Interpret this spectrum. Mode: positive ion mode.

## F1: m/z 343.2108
81.0700/100 [C6H9+];99.0804/92 [C6H11O+];95.0855/90 [C7H11+];107.0855/77 [C8H11+];125.0961/68;191.1066/67;93.0699/63 [C7H9+];99.0440/62 [C5H7O2+];289.1793/62 [C18H25O3+ (3 H2O lost)];117.0910/62 [C6H13O2+];163.0753/60 [C10H11O2+];307.1898/57 [C18H27O4+ (2 H2O lost)];71.0858/57 [C5H11+];109.1012/56 [C8H13+]
Annotation: Ion formula probably C18H31O6+. Observed at 3.3 min.

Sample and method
Sample origin: Homo sapiens
Acquired on: Q Exactive
Method: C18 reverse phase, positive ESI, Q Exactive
Extract: ethanol-water (9:1)
Material: oral cavity swab
Time: day 5
